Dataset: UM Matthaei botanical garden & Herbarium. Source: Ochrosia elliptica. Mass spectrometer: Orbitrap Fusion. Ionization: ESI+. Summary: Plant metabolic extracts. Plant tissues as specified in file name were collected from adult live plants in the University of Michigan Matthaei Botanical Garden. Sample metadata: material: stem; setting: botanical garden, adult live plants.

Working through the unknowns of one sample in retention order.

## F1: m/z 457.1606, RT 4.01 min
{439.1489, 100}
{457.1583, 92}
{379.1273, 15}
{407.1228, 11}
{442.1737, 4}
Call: Ion C23H25N2O8+, likely [M+H]+ of C23H24N2O8; structure open.
Fragment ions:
- 457.1583 precursor
- 439.1489 C23H23N2O7+ (H2O lost)
- 407.1228 C22H19N2O6+ (CH6O2 lost)

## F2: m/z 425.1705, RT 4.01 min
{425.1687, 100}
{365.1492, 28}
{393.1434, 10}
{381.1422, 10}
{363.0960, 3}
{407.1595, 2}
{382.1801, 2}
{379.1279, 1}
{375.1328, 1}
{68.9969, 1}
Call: Ion C23H25N2O6+, likely [M+H]+ of C23H24N2O6; structure open.
Fragment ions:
- 425.1687 precursor
- 407.1595 C23H23N2O5+ (H2O lost)
- 393.1434 C22H21N2O5+ (CH4O lost)
- 379.1279 C21H19N2O5+ (C2H6O lost)
- 365.1492 C21H21N2O4+ (C2H4O2 lost)
- 363.0960 C20H15N2O5+ (C3H10O lost)
Ranked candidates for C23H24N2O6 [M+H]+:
- COC(=O)N1c2c(OC)cccc2C23C4C(=O)N5CCCC6(CCC12C(O)(C6)C4=O)C53 (in silico) 0.16
- COC(=O)C1CC23CCCN4C(=O)C(=O)C5(c6ccccc6N(C(=O)OC)C15CC2)C43 0.05
- COC(=O)C1=CC2(O)C=CCN3CCC4(C3=O)c3ccccc3N(C(=O)OC)C14CC2 0.04
- something else 0.75

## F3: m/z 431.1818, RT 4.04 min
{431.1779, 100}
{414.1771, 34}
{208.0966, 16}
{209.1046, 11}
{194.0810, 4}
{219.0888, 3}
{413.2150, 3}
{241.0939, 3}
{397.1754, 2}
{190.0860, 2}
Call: Candidate ion formulas, none certain: C22H27N2O7+, score 0.61. If right, neutral C22H26N2O7, [M+H]+. Under C22H27N2O7+: main product ions: 208.0966 C11H14NO3+, 194.0810 C10H12NO3+, 190.0860 C11H12NO2+.

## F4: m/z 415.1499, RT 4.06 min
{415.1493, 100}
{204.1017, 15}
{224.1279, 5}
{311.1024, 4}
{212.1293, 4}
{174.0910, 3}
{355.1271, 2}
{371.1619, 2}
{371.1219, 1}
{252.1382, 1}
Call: Candidate ion formulas, none certain: C21H23N2O7+, score 0.82. If right, neutral C21H22N2O7, [M+H]+. Under C21H23N2O7+: fragment formulas: 371.1619 C20H23N2O5+, 311.1024 C17H15N2O4+, 252.1382 C17H18NO+, 224.1279 C12H18NO3+, 212.1293 C11H18NO3+, 204.1017 C12H14NO2+, 174.0910 C11H12NO+. Losses from the precursor: CO2 to 371.1619.

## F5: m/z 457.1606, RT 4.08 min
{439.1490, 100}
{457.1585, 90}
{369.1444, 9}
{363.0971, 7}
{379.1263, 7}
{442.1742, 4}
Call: Ion C23H25N2O8+, likely [M+H]+ of C23H24N2O8; structure open.
Fragment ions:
- 457.1585 precursor
- 439.1490 C23H23N2O7+ (H2O lost)
- 369.1444 C20H21N2O5+ (C3H4O3 lost)
- 363.0971 C20H15N2O5+ (C3H10O3 lost)

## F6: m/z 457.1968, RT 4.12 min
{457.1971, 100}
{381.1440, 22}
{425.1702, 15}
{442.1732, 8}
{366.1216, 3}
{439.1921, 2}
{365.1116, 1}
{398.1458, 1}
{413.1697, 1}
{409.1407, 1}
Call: Ion formula probably C24H29N2O7+. A better scan would help confirm this.
Fragment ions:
- 457.1971 precursor
- 442.1732 C23H26N2O7+•
- 425.1702 C23H25N2O6+ (CH4O lost)
- 413.1697 C22H25N2O6+ (C2H4O lost)
- 409.1407 C22H21N2O6+ (C2H8O lost)
- 381.1440 C21H21N2O5+ (C3H8O2 lost)
- 366.1216 C20H18N2O5+•

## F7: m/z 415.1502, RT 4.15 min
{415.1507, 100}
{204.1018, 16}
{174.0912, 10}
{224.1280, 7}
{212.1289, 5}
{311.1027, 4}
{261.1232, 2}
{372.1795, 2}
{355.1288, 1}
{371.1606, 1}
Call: Candidate ion formulas, none certain: C21H23N2O7+, score 0.88. If right, neutral C21H22N2O7, [M+H]+. Under C21H23N2O7+: fragment formulas: 371.1606 C20H23N2O5+, 355.1288 C19H19N2O5+, 311.1027 C17H15N2O4+, 261.1232 C14H17N2O3+, 224.1280 C12H18NO3+, 212.1289 C11H18NO3+, 204.1018 C12H14NO2+, 174.0912 C11H12NO+.

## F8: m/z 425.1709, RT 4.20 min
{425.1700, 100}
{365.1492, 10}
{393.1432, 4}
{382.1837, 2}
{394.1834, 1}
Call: Ion C23H25N2O6+, likely [M+H]+ of C23H24N2O6; structure open.
Fragment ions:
- 425.1700 precursor
- 393.1432 C22H21N2O5+ (CH4O lost)
- 365.1492 C21H21N2O4+ (C2H4O2 lost)
Ranked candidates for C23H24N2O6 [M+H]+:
- COC(=O)N1c2c(OC)cccc2C23C4C(=O)N5CCCC6(CCC12C(O)(C6)C4=O)C53 (in silico) 0.16
- COC(=O)C1CC23CCCN4C(=O)C(=O)C5(c6ccccc6N(C(=O)OC)C15CC2)C43 0.05
- COC(=O)C1=CC2(O)C=CCN3CCC4(C3=O)c3ccccc3N(C(=O)OC)C14CC2 0.04
- something else 0.75

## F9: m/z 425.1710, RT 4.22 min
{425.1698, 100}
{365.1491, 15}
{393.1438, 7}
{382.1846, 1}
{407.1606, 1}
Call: Ion C23H25N2O6+, likely [M+H]+ of C23H24N2O6; structure open.
Fragment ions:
- 425.1698 precursor
- 407.1606 C23H23N2O5+ (H2O lost)
- 393.1438 C22H21N2O5+ (CH4O lost)
- 365.1491 C21H21N2O4+ (C2H4O2 lost)
Ranked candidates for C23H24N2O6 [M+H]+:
- COC(=O)N1c2c(OC)cccc2C23C4C(=O)N5CCCC6(CCC12C(O)(C6)C4=O)C53 (in silico) 0.16
- COC(=O)C1CC23CCCN4C(=O)C(=O)C5(c6ccccc6N(C(=O)OC)C15CC2)C43 0.05
- COC(=O)C1=CC2(O)C=CCN3CCC4(C3=O)c3ccccc3N(C(=O)OC)C14CC2 0.04
- something else 0.75

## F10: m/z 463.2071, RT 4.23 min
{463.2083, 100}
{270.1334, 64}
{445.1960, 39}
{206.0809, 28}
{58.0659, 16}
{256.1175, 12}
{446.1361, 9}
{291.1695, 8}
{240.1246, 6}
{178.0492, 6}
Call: Ion C23H31N2O8+, likely [M+H]+ of C23H30N2O8; structure open. Class: Indoles and derivatives.
Fragment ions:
- 463.2083 precursor
- 445.1960 C23H29N2O7+ (H2O lost)
- 291.1695 C16H23N2O3+
- 270.1334 C13H20NO5+
- 256.1175 C12H18NO5+
- 206.0809 C11H12NO3+
- 178.0492 C9H8NO3+
- 58.0659 C3H8N+

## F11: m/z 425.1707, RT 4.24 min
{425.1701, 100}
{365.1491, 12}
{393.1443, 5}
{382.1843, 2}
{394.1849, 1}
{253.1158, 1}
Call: Ion C23H25N2O6+, likely [M+H]+ of C23H24N2O6; structure open.
Fragment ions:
- 425.1701 precursor
- 393.1443 C22H21N2O5+ (CH4O lost)
- 365.1491 C21H21N2O4+ (C2H4O2 lost)
Ranked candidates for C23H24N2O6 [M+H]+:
- COC(=O)N1c2c(OC)cccc2C23C4C(=O)N5CCCC6(CCC12C(O)(C6)C4=O)C53 (in silico) 0.16
- COC(=O)C1CC23CCCN4C(=O)C(=O)C5(c6ccccc6N(C(=O)OC)C15CC2)C43 0.05
- COC(=O)C1=CC2(O)C=CCN3CCC4(C3=O)c3ccccc3N(C(=O)OC)C14CC2 0.04
- something else 0.75

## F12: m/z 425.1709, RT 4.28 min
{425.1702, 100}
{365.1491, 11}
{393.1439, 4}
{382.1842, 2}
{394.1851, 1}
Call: Ion C23H25N2O6+, likely [M+H]+ of C23H24N2O6; structure open.
Fragment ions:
- 425.1702 precursor
- 393.1439 C22H21N2O5+ (CH4O lost)
- 365.1491 C21H21N2O4+ (C2H4O2 lost)
Ranked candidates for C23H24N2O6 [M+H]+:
- COC(=O)N1c2c(OC)cccc2C23C4C(=O)N5CCCC6(CCC12C(O)(C6)C4=O)C53 (in silico) 0.16
- COC(=O)C1CC23CCCN4C(=O)C(=O)C5(c6ccccc6N(C(=O)OC)C15CC2)C43 0.05
- COC(=O)C1=CC2(O)C=CCN3CCC4(C3=O)c3ccccc3N(C(=O)OC)C14CC2 0.04
- something else 0.75

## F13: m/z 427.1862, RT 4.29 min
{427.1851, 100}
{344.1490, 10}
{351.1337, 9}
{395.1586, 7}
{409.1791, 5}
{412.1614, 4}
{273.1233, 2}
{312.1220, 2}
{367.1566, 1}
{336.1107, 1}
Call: Ion formula probably C23H27N2O6+.
Fragment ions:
- 427.1851 precursor
- 412.1614 C22H24N2O6+•
- 395.1586 C22H23N2O5+ (CH4O lost)
- 351.1337 C20H19N2O4+ (C3H8O2 lost)
- 344.1490 C19H22NO5+ (C4H5NO lost)
- 336.1107 C19H16N2O4+•
- 312.1220 C18H18NO4+
- 273.1233 C15H17N2O3+

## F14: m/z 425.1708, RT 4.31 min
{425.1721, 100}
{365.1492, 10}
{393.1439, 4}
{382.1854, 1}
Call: Ion C23H25N2O6+, likely [M+H]+ of C23H24N2O6; structure open.
Fragment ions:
- 425.1721 precursor
- 393.1439 C22H21N2O5+ (CH4O lost)
- 365.1492 C21H21N2O4+ (C2H4O2 lost)
Ranked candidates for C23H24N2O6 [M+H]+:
- COC(=O)N1c2c(OC)cccc2C23C4C(=O)N5CCCC6(CCC12C(O)(C6)C4=O)C53 (in silico) 0.16
- COC(=O)C1CC23CCCN4C(=O)C(=O)C5(c6ccccc6N(C(=O)OC)C15CC2)C43 0.05
- COC(=O)C1=CC2(O)C=CCN3CCC4(C3=O)c3ccccc3N(C(=O)OC)C14CC2 0.04
- something else 0.75

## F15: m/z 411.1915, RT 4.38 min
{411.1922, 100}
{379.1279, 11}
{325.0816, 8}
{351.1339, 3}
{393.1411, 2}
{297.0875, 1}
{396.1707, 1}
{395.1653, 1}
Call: Ion formula probably C23H27N2O5+. A better scan would help confirm this.

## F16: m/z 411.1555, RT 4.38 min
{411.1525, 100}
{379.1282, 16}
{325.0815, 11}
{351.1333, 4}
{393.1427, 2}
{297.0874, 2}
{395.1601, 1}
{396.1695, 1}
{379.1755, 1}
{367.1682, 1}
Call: Candidate ion formulas, none certain: C22H23N2O6+, score 0.90. If right, neutral C22H22N2O6, [M+H]+. Under C22H23N2O6+: assigned ions: 379.1282 C21H19N2O5+, 351.1333 C20H19N2O4+, 325.0815 C17H13N2O5+, 297.0874 C16H13N2O4+. Losses from the precursor: CH4O to 379.1282, C2H4O2 to 351.1333.

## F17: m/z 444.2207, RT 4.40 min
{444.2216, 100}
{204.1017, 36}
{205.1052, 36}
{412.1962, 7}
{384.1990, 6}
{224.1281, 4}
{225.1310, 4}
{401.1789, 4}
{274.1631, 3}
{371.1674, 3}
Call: Candidate ion formulas, none certain: C25H34NO4S+, score 0.67. If right, neutral C25H33NO4S, [M+H]+. Under C25H34NO4S+: assigned ions: 412.1962 C24H30NO3S+, 401.1789 C23H29O4S+, 384.1990 C23H30NO2S+, 371.1674 C22H27O3S+, 274.1631 C17H24NS+, 225.1310 C13H21OS+, 224.1281 C12H18NO3+, 205.1052 C13H17S+, 204.1017 C12H14NO2+. Losses from the precursor: CH4O to 412.1962, C2H4O2 to 384.1990.

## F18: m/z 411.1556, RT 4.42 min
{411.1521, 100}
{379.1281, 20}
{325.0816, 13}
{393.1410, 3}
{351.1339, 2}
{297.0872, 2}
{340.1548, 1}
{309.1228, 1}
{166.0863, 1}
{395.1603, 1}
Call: Candidate ion formulas, none certain: C22H23N2O6+, score 0.45. Losses from the precursor: C2H4O2 to 351.1339.

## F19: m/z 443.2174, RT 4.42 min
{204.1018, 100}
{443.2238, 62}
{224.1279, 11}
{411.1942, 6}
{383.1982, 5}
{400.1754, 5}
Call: Candidate ion formulas, none certain: C24H31N2O6+, score 0.51. If right, neutral C24H30N2O6, [M+H]+. Under C24H31N2O6+: fragments: 400.1754 C22H26NO6+, 383.1982 C22H27N2O4+, 224.1279 C12H18NO3+, 204.1018 C12H14NO2+.

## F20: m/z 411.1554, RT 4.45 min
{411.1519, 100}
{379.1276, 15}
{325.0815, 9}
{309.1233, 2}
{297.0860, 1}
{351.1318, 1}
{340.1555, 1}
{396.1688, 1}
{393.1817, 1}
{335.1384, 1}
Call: Candidate ion formulas, none certain: C22H23N2O6+, score 0.76. If right, neutral C22H22N2O6, [M+H]+. Under C22H23N2O6+: assigned ions: 379.1276 C21H19N2O5+, 340.1555 C20H22NO4+, 335.1384 C20H19N2O3+, 325.0815 C17H13N2O5+, 309.1233 C18H17N2O3+, 297.0860 C16H13N2O4+.

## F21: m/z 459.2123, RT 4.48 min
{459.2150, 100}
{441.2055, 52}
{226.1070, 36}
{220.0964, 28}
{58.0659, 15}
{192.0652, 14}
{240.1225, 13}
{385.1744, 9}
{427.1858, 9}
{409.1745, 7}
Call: Ion C24H31N2O7+, likely [M+H]+ of C24H30N2O7; structure open.
Fragment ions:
- 459.2150 precursor
- 427.1858 C23H27N2O6+ (CH4O lost)
- 409.1745 C23H25N2O5+ (CH6O2 lost)
- 385.1744 C21H25N2O5+ (C3H6O2 lost)
- 240.1225 C12H18NO4+
- 226.1070 C11H16NO4+
- 220.0964 C12H14NO3+
- 192.0652 C10H10NO3+
- 58.0659 C3H8N+

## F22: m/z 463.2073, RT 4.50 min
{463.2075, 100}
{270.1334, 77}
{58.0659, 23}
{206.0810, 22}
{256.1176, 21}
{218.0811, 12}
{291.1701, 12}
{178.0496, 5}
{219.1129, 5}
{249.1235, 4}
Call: Ion C23H31N2O8+, likely [M+H]+ of C23H30N2O8; structure open. Class: Indoles and derivatives.
Fragment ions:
- 463.2075 precursor
- 291.1701 C16H23N2O3+
- 270.1334 C13H20NO5+
- 256.1176 C12H18NO5+
- 249.1235 C13H17N2O3+
- 219.1129 C12H15N2O2+
- 218.0811 C12H12NO3+
- 206.0810 C11H12NO3+
- 178.0496 C9H8NO3+
- 58.0659 C3H8N+

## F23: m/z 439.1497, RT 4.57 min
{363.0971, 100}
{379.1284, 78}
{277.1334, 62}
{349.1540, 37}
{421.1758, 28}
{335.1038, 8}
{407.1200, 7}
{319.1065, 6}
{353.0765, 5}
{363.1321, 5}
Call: Candidate ion formulas, none certain: C23H23N2O7+, score 0.64. If right, neutral C23H22N2O7, [M+H]+. Under C23H23N2O7+: fragments: 379.1284 C21H19N2O5+, 363.0971 C20H15N2O5+, 353.0765 C18H13N2O6+, 349.1540 C21H21N2O3+, 335.1038 C19H15N2O4+, 319.1065 C19H15N2O3+, 277.1334 C18H17N2O+. Losses from the precursor: C2H4O2 to 379.1284.

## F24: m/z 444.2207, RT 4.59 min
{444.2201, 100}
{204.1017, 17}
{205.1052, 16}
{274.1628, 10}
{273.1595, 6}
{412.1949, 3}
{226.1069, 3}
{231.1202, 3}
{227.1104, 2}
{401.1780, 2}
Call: Losses from the precursor: CH4O to 412.1949.

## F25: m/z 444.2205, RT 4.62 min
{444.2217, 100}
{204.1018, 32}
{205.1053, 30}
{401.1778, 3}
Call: Ion formula probably C21H34NO9+. A better scan would help confirm this.
Fragment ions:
- 444.2217 precursor
- 204.1018 C12H14NO2+

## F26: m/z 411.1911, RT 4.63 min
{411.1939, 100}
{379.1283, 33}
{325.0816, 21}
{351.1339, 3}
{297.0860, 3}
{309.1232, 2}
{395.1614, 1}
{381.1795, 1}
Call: Ion formula probably C23H27N2O5+. A better scan would help confirm this.

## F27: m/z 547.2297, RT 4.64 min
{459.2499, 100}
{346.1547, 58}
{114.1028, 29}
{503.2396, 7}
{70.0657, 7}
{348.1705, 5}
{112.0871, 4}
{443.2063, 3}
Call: Low-mass fragments fit 114.1028 C5H12N3+, 70.0657 C4H8N+.

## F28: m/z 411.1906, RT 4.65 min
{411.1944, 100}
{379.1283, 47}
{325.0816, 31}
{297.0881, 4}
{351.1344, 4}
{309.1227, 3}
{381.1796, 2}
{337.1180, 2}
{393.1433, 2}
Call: Ion formula probably C23H27N2O5+. A better scan would help confirm this.

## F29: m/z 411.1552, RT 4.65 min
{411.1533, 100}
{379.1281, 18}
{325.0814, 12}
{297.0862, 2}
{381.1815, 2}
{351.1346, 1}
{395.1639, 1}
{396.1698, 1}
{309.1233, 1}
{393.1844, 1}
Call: Ion formula probably C22H23N2O6+.
Fragment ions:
- 411.1533 precursor
- 379.1281 C21H19N2O5+ (CH4O lost)
- 351.1346 C20H19N2O4+ (C2H4O2 lost)
- 325.0814 C17H13N2O5+ (C5H10O lost)
- 309.1233 C18H17N2O3+
- 297.0862 C16H13N2O4+

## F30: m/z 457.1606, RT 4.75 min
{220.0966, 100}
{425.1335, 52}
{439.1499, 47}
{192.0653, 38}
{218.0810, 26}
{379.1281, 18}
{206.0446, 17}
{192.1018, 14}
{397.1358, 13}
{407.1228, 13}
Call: Losses from the precursor: H2O to 439.1499, CH4O to 425.1335.

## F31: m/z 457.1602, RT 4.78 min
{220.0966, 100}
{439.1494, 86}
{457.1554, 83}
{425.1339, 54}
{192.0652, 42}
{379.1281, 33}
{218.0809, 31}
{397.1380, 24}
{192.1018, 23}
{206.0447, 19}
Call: Candidate ion formulas, none certain: C23H25N2O8+, score 0.82. If right, neutral C23H24N2O8, [M+H]+. Under C23H25N2O8+: fragment formulas: 439.1494 C23H23N2O7+, 425.1339 C22H21N2O7+, 397.1380 C21H21N2O6+, 379.1281 C21H19N2O5+, 220.0966 C12H14NO3+, 218.0809 C12H12NO3+, 206.0447 C10H8NO4+, 192.1018 C11H14NO2+, 192.0652 C10H10NO3+. Losses from the precursor: H2O to 439.1494, CH4O to 425.1339, C2H4O2 to 397.1380.

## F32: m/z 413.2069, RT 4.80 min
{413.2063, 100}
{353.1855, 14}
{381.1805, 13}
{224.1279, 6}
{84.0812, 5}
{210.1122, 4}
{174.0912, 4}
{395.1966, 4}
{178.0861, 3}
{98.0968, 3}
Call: Ion C23H29N2O5+, likely [M+H]+ of C23H28N2O5; structure open.
Fragment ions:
- 413.2063 precursor
- 395.1966 C23H27N2O4+ (H2O lost)
- 381.1805 C22H25N2O4+ (CH4O lost)
- 353.1855 C21H25N2O3+ (C2H4O2 lost)
- 224.1279 C12H18NO3+
- 210.1122 C11H16NO3+
- 178.0861 C10H12NO2+
- 174.0912 C11H12NO+
- 98.0968 C6H12N+
- 84.0812 C5H10N+

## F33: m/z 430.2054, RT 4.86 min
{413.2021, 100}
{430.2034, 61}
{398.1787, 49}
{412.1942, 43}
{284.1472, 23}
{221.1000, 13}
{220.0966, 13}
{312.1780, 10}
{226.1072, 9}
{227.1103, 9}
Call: Ion formula probably C23H29N2O6+. What was isolated is the M+1 isotope of that ion.

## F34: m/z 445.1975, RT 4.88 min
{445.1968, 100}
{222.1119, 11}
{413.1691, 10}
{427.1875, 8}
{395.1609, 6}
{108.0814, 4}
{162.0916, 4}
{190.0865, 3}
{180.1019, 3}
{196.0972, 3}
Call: Ion C23H29N2O7+, likely [M+H]+ of C23H28N2O7; structure open.
Fragment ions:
- 445.1968 precursor
- 427.1875 C23H27N2O6+ (H2O lost)
- 413.1691 C22H25N2O6+ (CH4O lost)
- 395.1609 C22H23N2O5+ (CH6O2 lost)
- 222.1119 C12H16NO3+
- 196.0972 C10H14NO3+
- 190.0865 C11H12NO2+
- 180.1019 C10H14NO2+
- 162.0916 C10H12NO+
- 108.0814 C7H10N+
Ranked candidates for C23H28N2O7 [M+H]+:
- COC(=O)C1=COC(C)C2CN3CCC4(C(=O)N(O)c5cc(OC)c(OC)cc54)C3CC12 0.08
- COC(=O)C1=COC(C)C2C[N+]3([O-])CCC4(C(=O)Nc5cc(OC)c(OC)cc54)C3CC12 0.05
- COC(=O)C1=COC(C)C2CN3CCC4(OC3CC12)C(=O)Nc1cc(OC)c(OC)cc14 0.05
- something else 0.82
